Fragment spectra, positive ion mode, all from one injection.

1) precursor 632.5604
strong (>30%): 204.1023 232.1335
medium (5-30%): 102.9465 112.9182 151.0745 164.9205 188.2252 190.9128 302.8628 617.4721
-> Ranked ion formulas (unconfirmed): C40H74NO4+ 0.36. RT 10.3 min.

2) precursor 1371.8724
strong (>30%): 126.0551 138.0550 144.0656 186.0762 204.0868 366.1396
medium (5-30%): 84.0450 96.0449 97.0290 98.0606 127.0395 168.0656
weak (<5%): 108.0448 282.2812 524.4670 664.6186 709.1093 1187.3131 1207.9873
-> Small ions: 168.0656 C8H10NO3+, 144.0656 C6H10NO3+, 138.0550 C7H8NO2+, 127.0395 C6H7O3+, 126.0551 C6H8NO2+, 98.0606 C5H8NO+, 97.0290 C5H5O2+, 96.0449 C5H6NO+, 84.0450 C4H6NO+. RT 8.0 min.

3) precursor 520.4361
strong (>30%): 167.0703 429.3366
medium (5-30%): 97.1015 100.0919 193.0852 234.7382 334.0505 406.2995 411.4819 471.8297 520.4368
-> Small ions: 97.1015 C7H13+. Ranked ion formulas (unconfirmed): C32H58NO4+ 0.17. RT 7.6 min.

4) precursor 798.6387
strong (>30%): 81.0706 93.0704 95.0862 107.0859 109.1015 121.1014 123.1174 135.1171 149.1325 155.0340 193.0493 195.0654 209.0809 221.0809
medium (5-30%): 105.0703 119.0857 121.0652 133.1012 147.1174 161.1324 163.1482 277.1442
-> Small ions: 163.1482 C12H19+, 161.1324 C12H17+, 149.1325 C11H17+, 147.1174 C11H15+, 135.1171 C10H15+, 133.1012 C10H13+, 123.1174 C9H15+, 121.1014 C9H13+, 121.0652 C8H9O+, 119.0857 C9H11+, 109.1015 C8H13+, 107.0859 C8H11+, 105.0703 C8H9+, 95.0862 C7H11+, 93.0704 C7H9+. RT 9.3 min.

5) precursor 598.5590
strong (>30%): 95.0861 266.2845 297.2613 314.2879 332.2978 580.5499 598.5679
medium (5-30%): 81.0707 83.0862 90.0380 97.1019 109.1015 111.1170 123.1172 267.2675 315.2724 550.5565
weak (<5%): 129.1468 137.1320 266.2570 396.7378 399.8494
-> Neutral losses: H2O to 580.5499, CH4S to 550.5565. Small ions: 123.1172 C9H15+, 111.1170 C8H15+, 109.1015 C8H13+, 97.1019 C7H13+, 95.0861 C7H11+, 83.0862 C6H11+. Ranked ion formulas (unconfirmed): C37H76NO2S+ 0.21. RT 9.6 min.

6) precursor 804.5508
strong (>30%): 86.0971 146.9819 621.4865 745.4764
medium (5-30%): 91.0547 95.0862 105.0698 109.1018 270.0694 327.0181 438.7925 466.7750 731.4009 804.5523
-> A weak lead: PC 36:4, C44H80NO8P, [M+Na]+. RT 8.8 min.
Peak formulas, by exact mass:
- 86.0971 = C5H12N+
- 91.0547 = C7H7+
- 95.0862 = C7H11+
- 105.0698 = C8H9+
- 109.1018 = C8H13+
- 146.9819 = C2H5NaO4P+
- 804.5523 = precursor

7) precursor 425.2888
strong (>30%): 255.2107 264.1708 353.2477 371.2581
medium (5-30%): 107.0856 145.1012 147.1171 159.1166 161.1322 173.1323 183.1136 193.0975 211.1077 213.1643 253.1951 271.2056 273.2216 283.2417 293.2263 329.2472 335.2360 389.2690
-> Ion C24H41O6+, likely [M+H]+ of C24H40O6; structure open. RT 4.6 min.

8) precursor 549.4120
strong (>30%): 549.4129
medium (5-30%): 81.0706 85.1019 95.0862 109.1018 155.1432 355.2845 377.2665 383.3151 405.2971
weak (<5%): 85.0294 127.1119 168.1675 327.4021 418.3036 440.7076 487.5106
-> Small ions: 155.1432 C10H19O+, 127.1119 C8H15O+, 109.1018 C8H13+, 95.0862 C7H11+, 81.0706 C6H9+. Ranked ion formulas (unconfirmed): C31H58NaO6+ 0.26. RT 9.4 min.

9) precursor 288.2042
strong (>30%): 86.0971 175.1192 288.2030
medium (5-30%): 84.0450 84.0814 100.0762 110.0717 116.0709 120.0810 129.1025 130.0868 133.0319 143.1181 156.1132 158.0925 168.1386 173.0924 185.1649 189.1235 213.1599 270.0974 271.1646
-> Likely isoleucylarginine, CCC(C)C(N)C(=O)NC(CCCN=C(N)N)C(=O)O or a close isomer (C12H25N5O3, [M+H]+). Likely class: Carboxylic acids and derivatives. RT 0.4 min.
Peak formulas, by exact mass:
- 84.0450 = C4H6NO+
- 84.0814 = C5H10N+
- 86.0971 = C5H12N+
- 100.0762 = C5H10NO+
- 110.0717 = C5H8N3+
- 116.0709 = C5H10NO2+
- 120.0810 = C8H10N+
- 129.1025 = C6H13N2O+
- 130.0868 = C6H12NO2+
- 143.1181 = C7H15N2O+
- 156.1132 = C7H14N3O+
- 158.0925 = C6H12N3O2+
- 168.1386 = C10H18NO+
- 173.0924 = C7H13N2O3+
- 175.1192 = C6H15N4O2+
- 185.1649 = C10H21N2O+
- 189.1235 = C8H17N2O3+
- 213.1599 = C11H21N2O2+
- 288.2030 = precursor
Chance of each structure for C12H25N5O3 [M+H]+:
- LR dipeptide, CC(C)CC(N)C(=O)NC(CCCN=C(N)N)C(=O)O 24%
- isoleucylarginine, CCC(C)C(N)C(=O)NC(CCCN=C(N)N)C(=O)O 13%
- something else 63%

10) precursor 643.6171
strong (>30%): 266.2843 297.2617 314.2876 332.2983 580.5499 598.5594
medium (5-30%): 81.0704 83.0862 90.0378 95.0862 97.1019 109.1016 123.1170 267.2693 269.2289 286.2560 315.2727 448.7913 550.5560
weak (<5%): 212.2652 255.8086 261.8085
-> Neutral losses: C2H7N to 598.5594. Small ions: 123.1170 C9H15+, 109.1016 C8H13+, 97.1019 C7H13+, 95.0862 C7H11+, 83.0862 C6H11+, 81.0704 C6H9+. RT 9.6 min.

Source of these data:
Species: Mus musculus
MS platform: Q Exactive
Study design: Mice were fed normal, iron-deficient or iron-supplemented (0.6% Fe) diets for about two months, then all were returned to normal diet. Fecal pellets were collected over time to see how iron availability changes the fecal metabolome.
Treatment: iron-deficient diet
Time: day 75
Material: feces
Extract: methanol-water (4:1)
Diet phase: returned to normal diet
Method: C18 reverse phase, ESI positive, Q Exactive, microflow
Health: healthy
Study: 09182020 Mouse diet study microflow
